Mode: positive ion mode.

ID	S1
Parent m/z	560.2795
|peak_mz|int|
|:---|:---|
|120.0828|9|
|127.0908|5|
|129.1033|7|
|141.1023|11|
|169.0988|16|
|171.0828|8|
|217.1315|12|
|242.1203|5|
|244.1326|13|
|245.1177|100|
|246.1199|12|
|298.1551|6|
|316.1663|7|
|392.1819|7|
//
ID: Likely CC(N)C(=O)N1CCCC1C(=O)NC(Cc1ccccc1)C(=O)N1CCCC1C(=O)NC(CCC(=O)O)C(=O)O or a close isomer (C27H37N5O8, [M+H]+). Class: Polypeptides. Confidence 0.75. It comes off at 2.7 min.
Structure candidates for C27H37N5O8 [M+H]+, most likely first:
- CC(N)C(=O)N1CCCC1C(=O)NC(Cc1ccccc1)C(=O)N1CCCC1C(=O)NC(CCC(=O)O)C(=O)O: 0.75
- not listed: 0.25
Assigned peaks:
- 245.1177 C15H17O3+
- 242.1203 C15H16NO2+
- 217.1315 C8H17N4O3+
- 171.0828 C12H11O+
- 169.0988 C8H13N2O2+
- 141.1023 C7H13N2O+
- 129.1033 C6H13N2O+
- 120.0828 C8H10N+

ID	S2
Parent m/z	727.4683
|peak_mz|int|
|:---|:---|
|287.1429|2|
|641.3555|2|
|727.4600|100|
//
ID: Tentative composition C37H68NaO12+. This ion alone may not settle the call. Confidence 0.72. It comes off at 7.6 min.
Assigned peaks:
- 727.4600 precursor
- 641.3555 C31H54NaO12+ loss of C6H14

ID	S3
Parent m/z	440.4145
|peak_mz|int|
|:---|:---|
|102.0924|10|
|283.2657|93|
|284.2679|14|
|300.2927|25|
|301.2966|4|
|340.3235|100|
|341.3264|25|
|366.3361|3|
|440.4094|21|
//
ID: Likely formula C27H53NO3 ([M+H]+, ion C27H54NO3+). Confidence 0.88. It comes off at 7.9 min.
Structure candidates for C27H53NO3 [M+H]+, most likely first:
- CCCCCCCCCCCCCCCC(=O)OCCN1C(C)(C)CC(O)CC1(C)C (in silico): 0.22
- not listed: 0.78
Assigned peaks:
- 440.4094 precursor
- 340.3235 C21H42NO2+
- 300.2927 C18H38NO2+
- 283.2657 C18H35O2+
- 102.0924 C5H12NO+

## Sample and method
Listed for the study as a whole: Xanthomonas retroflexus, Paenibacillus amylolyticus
MS platform: microTOF LC
Run details: extract: pooled methanol, butanol and ethyl acetate; time: 24 h; medium: 50% tryptic soy agar
Project: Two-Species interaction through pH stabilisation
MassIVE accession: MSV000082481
